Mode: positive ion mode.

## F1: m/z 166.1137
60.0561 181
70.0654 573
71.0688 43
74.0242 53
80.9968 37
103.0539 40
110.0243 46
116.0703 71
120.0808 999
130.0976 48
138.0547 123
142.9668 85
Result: No annotation. Retention time: 104 s.

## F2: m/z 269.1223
70.0654 34
83.0217 67
86.0965 46 C5H12N+
110.0713 202 C5H8N3+
120.0807 43 C8H10N+
156.0768 169 C6H10N3O2+
166.0612 31
166.0842 56 C7H13NNaO2+
209.0897 999 C8H14N2NaO3+ (CH4N2O lost)
269.1222 590 precursor
Result: Best ion formula, uncertain: C9H18N4NaO4+. Retention time: 72 s.

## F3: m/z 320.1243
70.0654 817 C4H8N+
72.0809 74 C4H10N+
86.0965 68 C5H12N+
120.0809 332 C8H10N+
130.0644 89 C9H8N+
132.0804 121 C9H10N+
134.9496 63
143.0453 93 C5H7N2O3+
144.1020 72 C7H14NO2+
146.0602 85 C9H8NO+
173.0921 999 C7H13N2O3+
188.0707 534 C11H10NO2+
205.0973 168 C11H13N2O2+
217.1326 79 C13H17N2O+
Result: C15H18N3O5+; most likely C15H17N3O5 as [M+H]+. No structure assigned. Likely class: Carboxylic acids and derivatives. A better scan would help confirm this. Retention time: 109 s.
Structure candidates for C15H17N3O5 [M+H]+, most likely first: 0.44 aspartyltryptophan, NC(CC(=O)O)C(=O)NC(Cc1c[nH]c2ccccc12)C(=O)O; 0.03 NC(CC(=O)NC(Cc1c[nH]c2ccccc12)C(=O)O)C(=O)O; 0.53 something else

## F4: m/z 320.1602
70.0654 999 C4H8N+
72.0806 76 C4H10N+
88.0397 76 C3H6NO2+
120.0809 349 C8H10N+
130.0647 117 C9H8N+
143.0448 67 C5H7N2O3+
173.0919 995 C7H13N2O3+
188.0702 523 C11H10NO2+
205.0979 142 C11H13N2O2+
217.1337 124 C13H17N2O+
221.0937 72
254.7812 70
285.0848 68
320.1614 97 precursor
Result: [M+H]+ of C16H21N3O4; a weak lead is Phe-Pro-Gly, NC(Cc1ccccc1)C(=O)N1CCCC1C(=O)NCC(=O)O or something close to it. Retention time: 111 s.
Structure candidates for C16H21N3O4 [M+H]+, most likely first: 0.67 Phe-Pro-Gly, NC(Cc1ccccc1)C(=O)N1CCCC1C(=O)NCC(=O)O; 0.33 something else

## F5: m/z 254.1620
70.0655 220 C4H8N+
72.0811 70 C4H10N+
78.8844 57
84.0808 86 C5H10N+
86.0966 75 C5H12N+
110.0709 148 C5H8N3+
120.0809 229 C8H10N+
125.0709 64 C6H9N2O+
129.1022 77 C6H13N2O+
167.1175 96 C9H15N2O+ (C2H5N3O lost)
194.1287 189 C10H16N3O+ (CH4N2O lost)
195.1127 930 C10H15N2O2+ (CH5N3 lost)
237.1348 134 C11H17N4O2+ (NH3 lost)
254.1607 999 precursor
Result: [M+H]+ of C11H19N5O2; a weak lead is Verpacamide A, NC(N)=NCCCC1NC(=O)C2CCCN2C1=O or something close to it. Likely class: Carboxylic acids and derivatives. Retention time: 63 s.
Structure candidates for C11H19N5O2 [M+H]+, most likely first: 0.56 Verpacamide A, NC(N)=NCCCC1NC(=O)C2CCCN2C1=O; 0.44 something else

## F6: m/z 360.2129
59.9605 44
70.0654 103 C4H8N+
86.0965 999 C5H12N+
110.0711 153 C5H8N3+
119.9189 55
129.1018 59 C6H13N2O+
136.0759 54 C8H10NO+
174.0784 50
199.1800 333 C11H23N2O+
211.0572 50
227.1752 129 C12H23N2O2+
Result: C16H30N3O6+; most likely C16H29N3O6 as [M+H]+. No structure assigned. Retention time: 69 s.
Structure candidates for C16H29N3O6 [M+H]+, most likely first: 0.11 Ile-Ile-Asp, CCC(C)C(N)C(=O)NC(C(=O)NC(CC(=O)O)C(=O)O)C(C)CC; 0.09 Ile-Leu-Asp, CCC(C)C(N)C(=O)NC(CC(C)C)C(=O)NC(CC(=O)O)C(=O)O; 0.08 Leu-Ile-Asp, CCC(C)C(NC(=O)C(N)CC(C)C)C(=O)NC(CC(=O)O)C(=O)O; 0.06 Leu-Leu-Asp, CC(C)CC(N)C(=O)NC(CC(C)C)C(=O)NC(CC(=O)O)C(=O)O; 0.66 something else

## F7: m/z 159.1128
55.9349 193
61.0400 116
72.0810 643 C4H10N+ (C3H5NO2 lost)
90.9476 61
113.9636 83
115.0866 210 C5H11N2O+ (C2H4O lost)
128.9508 144
130.0650 48
132.0808 253
135.9453 86
141.1022 428 C7H13N2O+ (H2O lost)
146.9616 124
153.9556 78
159.1127 999 precursor
Result: C7H15N2O2+; most likely C7H14N2O2 as [M+H]+. No structure assigned. Retention time: 80 s.

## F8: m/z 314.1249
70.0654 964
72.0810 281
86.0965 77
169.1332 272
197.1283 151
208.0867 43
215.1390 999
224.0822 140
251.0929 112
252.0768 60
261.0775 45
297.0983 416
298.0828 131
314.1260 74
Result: Losses from the precursor: NH3 to 297.0983. Small ions: 169.1332 C9H17N2O+, 86.0965 C5H12N+, 72.0810 C4H10N+, 70.0654 C4H8N+. Retention time: 68 s.

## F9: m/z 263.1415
56.0500 423 C3H6N+
61.0110 129 C2H5S+
70.0654 562 C4H8N+
86.0963 102 C5H12N+
95.0855 102 C7H11+
104.0528 999 C4H10NS+
110.0709 61
116.0707 124 C5H10NO2+
120.0805 69 C8H10N+
136.0757 121 C8H10NO+
189.0736 222
206.0997 65
245.2252 89
263.1415 94 precursor
Result: C11H23N2O3S+; most likely C11H22N2O3S as [M+H]+. No structure assigned. A better scan would help confirm this. Retention time: 102 s.
Structure candidates for C11H22N2O3S [M+H]+, most likely first: 0.30 methionylisoleucine, CCC(C)C(NC(=O)C(N)CCSC)C(=O)O; 0.13 Met-Leu, CSCCC(N)C(=O)NC(CC(C)C)C(=O)O; 0.57 something else

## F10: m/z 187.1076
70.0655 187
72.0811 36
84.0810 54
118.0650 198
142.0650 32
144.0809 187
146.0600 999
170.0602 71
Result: Best ion formula, uncertain: C8H15N2O3+. A better scan would help confirm this. Much of the strong signal is not assigned to this ion. Retention time: 75 s.

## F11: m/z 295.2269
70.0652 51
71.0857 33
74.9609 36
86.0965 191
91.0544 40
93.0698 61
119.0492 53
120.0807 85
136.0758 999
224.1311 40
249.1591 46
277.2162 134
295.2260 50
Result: Losses from the precursor: H2O to 277.2162. Small ions: 93.0698 C7H9+, 86.0965 C5H12N+, 70.0652 C4H8N+. Retention time: 98 s.

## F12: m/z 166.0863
60.0561 180
70.0654 419 C4H8N+ (C5H4O2 lost)
71.8854 34
74.0240 46 C2H4NO2+ (C7H8 lost)
107.0488 33
112.0872 53
116.0703 87 C5H10NO2+ (C4H2 lost)
120.0808 999 C8H10N+ (CH2O2 lost)
138.0547 121 C7H8NO2+ (C2H4 lost)
142.9669 111
166.0858 67 precursor
Result: Composition C9H12NO2+; not identified further. A better scan would help confirm this. Retention time: 96 s.

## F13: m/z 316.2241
60.0448 65 C2H6NO+
70.0654 410 C4H8N+
84.0808 55 C5H10N+
86.0965 999 C5H12N+
102.0912 48 C5H12NO+
157.0972 284 C7H13N2O2+
159.0650 122 C7H11O4+
176.0923 120 C7H14NO4+
185.0923 130 C8H13N2O3+
199.1805 403 C11H23N2O+
203.1391 63 C9H19N2O3+
216.1230 470 C10H18NO4+
227.1758 102 C12H23N2O2+ (C3H7NO2 lost)
229.1545 206 C11H21N2O3+ (C4H9NO lost)
Result: Best ion formula, uncertain: C15H30N3O4+. A better scan would help confirm this. Retention time: 74 s.

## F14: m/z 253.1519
60.0448 242 C2H6NO+
70.0654 663 C4H8N+
84.0809 148 C5H10N+
110.0714 852
120.0807 671 C8H10N+
129.1022 101 C6H13N2O+
136.0758 235 C8H10NO+
140.0686 120 C5H11NNaO2+
154.0838 169 C6H13NNaO2+ (C5H9NO lost)
156.0768 999
166.0613 82
166.0862 265 C9H12NO2+ (C2H10NNaO lost)
235.1188 534
253.1515 799 precursor
Result: C11H22N2NaO3+; most likely C11H22N2O3 as [M+Na]+. No structure assigned. Likely class: Carboxylic acids and derivatives. Retention time: 61 s.

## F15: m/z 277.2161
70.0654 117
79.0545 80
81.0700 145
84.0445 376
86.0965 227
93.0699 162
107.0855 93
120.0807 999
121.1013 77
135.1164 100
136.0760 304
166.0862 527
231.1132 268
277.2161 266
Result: Small ions: 135.1164 C10H15+, 121.1013 C9H13+, 107.0855 C8H11+, 93.0699 C7H9+, 86.0965 C5H12N+, 81.0700 C6H9+, 79.0545 C6H7+, 70.0654 C4H8N+. Retention time: 62 s.

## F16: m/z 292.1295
60.0449 177 C2H6NO+
70.0654 65 C4H8N+
86.0965 87 C5H12N+
115.0502 113 C4H7N2O2+
130.0656 61 C9H8N+
132.0811 89 C9H10N+
144.0809 52 C10H10N+
146.0603 124 C9H8NO+
159.0911 104 C10H11N2+
188.0706 999 C11H10NO2+
205.0971 473 C11H13N2O2+ (C3H5NO2 lost)
246.1217 61
274.1168 47
292.1290 134 precursor
Result: [M+H]+ of C14H17N3O4; probably NC(CO)C(=O)NC(Cc1c[nH]c2ccccc12)C(=O)O or a near isomer. Retention time: 85 s.
Structure candidates for C14H17N3O4 [M+H]+, most likely first: 0.74 NC(CO)C(=O)NC(Cc1c[nH]c2ccccc12)C(=O)O; 0.26 something else

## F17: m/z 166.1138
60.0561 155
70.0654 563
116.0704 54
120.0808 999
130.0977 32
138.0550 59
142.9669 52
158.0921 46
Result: No annotation. Retention time: 81 s.

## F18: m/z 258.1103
52.8940 49
70.0655 109 C4H8N+
84.0809 182 C5H10N+
104.1072 138 C5H14NO+
129.1021 97
145.0497 122 C7H8NNaO+•
145.8123 57
149.8494 53
173.0332 58
177.1614 55
214.1200 999 C12H17NNaO+ (CO2 lost)
258.1110 86 precursor
Result: Best ion formula, uncertain: C13H17NNaO3+. Another ion of the same compound would help confirm this. Retention time: 101 s.

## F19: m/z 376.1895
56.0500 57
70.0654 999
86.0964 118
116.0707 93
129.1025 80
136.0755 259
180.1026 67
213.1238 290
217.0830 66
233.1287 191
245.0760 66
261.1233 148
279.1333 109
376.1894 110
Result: Formula candidates: C16H30N3O5S+ (75% of fragment height). Small ions: 136.0755 C8H10NO+, 129.1025 C6H13N2O+, 116.0707 C5H10NO2+, 86.0964 C5H12N+, 70.0654 C4H8N+, 56.0500 C3H6N+. Retention time: 65 s.

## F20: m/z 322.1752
60.0559 82
70.0654 568 C4H8N+
72.0810 315 C4H10N+
84.0811 78 C5H10N+
86.0965 277 C5H12N+
110.0708 67 C5H8N3+
112.0871 87 C5H10N3+
120.0807 999 C8H10N+
158.0923 67 C6H12N3O2+
175.1059 78
175.1202 263
219.1495 435 C13H19N2O+
247.1449 90 C14H19N2O2+ (C2H5NO2 lost)
305.1613 131
Result: [M+H]+ of C16H23N3O4; a weak lead is Val-Phe-Gly, CC(C)C(N)C(=O)NC(Cc1ccccc1)C(=O)NCC(=O)O or something close to it. Likely class: Polypeptides. Retention time: 65 s.
Structure candidates for C16H23N3O4 [M+H]+, most likely first: 0.53 Val-Phe-Gly, CC(C)C(N)C(=O)NC(Cc1ccccc1)C(=O)NCC(=O)O; 0.47 something else

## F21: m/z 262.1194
70.0655 80 C4H8N+
85.0398 161 C3H5N2O+
86.0965 64 C5H12N+
110.0721 53 C5H8N3+
120.0810 159 C8H10N+
129.1025 78
130.0652 146 C9H8N+
132.0808 325 C9H10N+
146.0599 185 C9H8NO+
159.0919 84 C10H11N2+
188.0706 999 C11H10NO2+ (C2H6N2O lost)
205.0975 292 C11H13N2O2+ (C2H3NO lost)
216.1129 228 C12H14N3O+ (CH2O2 lost)
262.1161 69 precursor
Result: [M+H]+ of C13H15N3O3; a weak lead is Glycyl-tryptophan, NCC(=O)NC(Cc1c[nH]c2ccccc12)C(=O)O or something close to it. Likely class: Carboxylic acids and derivatives. Retention time: 93 s.
Structure candidates for C13H15N3O3 [M+H]+, most likely first: 0.66 Glycyl-tryptophan, NCC(=O)NC(Cc1c[nH]c2ccccc12)C(=O)O; 0.34 something else

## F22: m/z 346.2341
70.0655 70 C4H8N+
86.0965 999 C5H12N+
120.0807 76 C8H10N+
199.1803 417 C11H23N2O+
215.1392 39
227.1751 112 C12H23N2O2+
233.1495 41 C10H21N2O4+
247.1105 55
Result: [M+H]+ of C16H31N3O5; a weak lead is Leu-Leu-Thr, CC(C)CC(N)C(=O)NC(CC(C)C)C(=O)NC(C(=O)O)C(C)O or something close to it. Likely class: Polypeptides. Retention time: 94 s.

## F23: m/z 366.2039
70.0654 316 C4H8N+
72.0809 416 C4H10N+
86.0965 181 C5H12N+
110.0712 294 C5H8N3+
120.0807 999 C8H10N+
124.0869 64 C6H10N3+
136.0759 467 C8H10NO+
137.0790 65
219.1492 660 C13H19N2O+
223.1550 134
247.1449 110 C14H19N2O2+
251.1500 187
284.1508 72
315.8043 72
Result: [M+H]+ of C18H27N3O5; a weak lead is Val-Phe-Thr, CC(C)C(N)C(=O)NC(Cc1ccccc1)C(=O)NC(C(=O)O)C(C)O or something close to it. Likely class: Polypeptides. Retention time: 100 s.
Structure candidates for C18H27N3O5 [M+H]+, most likely first: 0.66 Val-Phe-Thr, CC(C)C(N)C(=O)NC(Cc1ccccc1)C(=O)NC(C(=O)O)C(C)O; 0.34 something else

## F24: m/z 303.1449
60.0560 179
70.0654 398 C4H8N+
84.0808 417 C5H10N+
86.0966 147 C5H12N+
110.0712 942 C5H8N3+
112.0868 118 C5H10N3+
116.0700 101 C5H10NO2+
129.1021 180 C6H13N2O+
156.0767 138 C6H10N3O2+
157.1086 112 C6H13N4O+
158.0917 100 C6H12N3O2+
175.1189 999
286.1866 144
303.1456 112 precursor
Result: C15H19N4O3+; most likely C15H18N4O3 as [M+H]+. No structure assigned. Likely class: Carboxylic acids and derivatives. Retention time: 54 s.
Structure candidates for C15H18N4O3 [M+H]+, most likely first: 0.08 Histidinyl-Phenylalanine, NC(Cc1cnc[nH]1)C(=O)NC(Cc1ccccc1)C(=O)O; 0.06 Phe-his, NC(Cc1ccccc1)C(=O)NC(Cc1cnc[nH]1)C(=O)O; 0.86 something else

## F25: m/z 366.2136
70.0654 320 C4H8N+
86.0965 149 C5H12N+
110.0713 999 C5H8N3+
120.0808 78 C8H10N+
156.0765 209 C6H10N3O2+
178.1336 143 C10H16N3+
206.1288 56 C11H16N3O+
223.1552 610 C11H19N4O+
229.1550 152 C11H21N2O3+
235.1187 170 C11H15N4O2+
251.1504 559 C12H19N4O2+
330.1926 112 C17H24N5O2+ (2 H2O lost)
348.2011 89
366.2150 79 precursor
Result: [M+H]+ of C17H27N5O4; a weak lead is CC(C)CC(N)C(=O)NC(Cc1cnc[nH]1)C(=O)N1CCCC1C(=O)O or something close to it. Retention time: 53 s.

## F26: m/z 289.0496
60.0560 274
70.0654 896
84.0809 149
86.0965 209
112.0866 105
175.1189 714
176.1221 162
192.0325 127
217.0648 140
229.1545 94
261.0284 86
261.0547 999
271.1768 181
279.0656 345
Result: Losses from the precursor: CO to 261.0547. Small ions: 86.0965 C5H12N+, 84.0809 C5H10N+, 70.0654 C4H8N+. Retention time: 59 s.

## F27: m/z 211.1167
70.0655 173 C4H8N+
83.0215 348
84.9598 105
86.0965 74 C5H12N+
120.0814 67
129.0033 61
151.0843 542 C6H12N2NaO+ (CH4N2O lost)
211.1166 999 precursor
Result: Best ion formula, uncertain: C7H16N4NaO2+. Retention time: 77 s.

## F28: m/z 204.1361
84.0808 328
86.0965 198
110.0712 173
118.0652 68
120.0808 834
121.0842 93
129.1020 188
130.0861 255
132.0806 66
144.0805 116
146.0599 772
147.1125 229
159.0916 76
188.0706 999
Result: Small ions: 159.0916 C10H11N2+, 144.0805 C10H10N+, 132.0806 C9H10N+, 86.0965 C5H12N+, 84.0808 C5H10N+. Retention time: 52 s.

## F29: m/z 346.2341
70.0655 112 C4H8N+
72.0811 110 C4H10N+
86.0965 999 C5H12N+
102.0912 55 C5H12NO+
120.0807 67 C8H10N+
129.1025 39
136.0754 31
199.1803 402 C11H23N2O+
227.1758 118 C12H23N2O2+
247.1108 66
Result: [M+H]+ of C16H31N3O5; a weak lead is Leu-Leu-Thr, CC(C)CC(N)C(=O)NC(CC(C)C)C(=O)NC(C(=O)O)C(C)O or something close to it. Likely class: Polypeptides. Retention time: 71 s.

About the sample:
Source given for the study: environmental samples
MS platform: Q Exactive
Preparation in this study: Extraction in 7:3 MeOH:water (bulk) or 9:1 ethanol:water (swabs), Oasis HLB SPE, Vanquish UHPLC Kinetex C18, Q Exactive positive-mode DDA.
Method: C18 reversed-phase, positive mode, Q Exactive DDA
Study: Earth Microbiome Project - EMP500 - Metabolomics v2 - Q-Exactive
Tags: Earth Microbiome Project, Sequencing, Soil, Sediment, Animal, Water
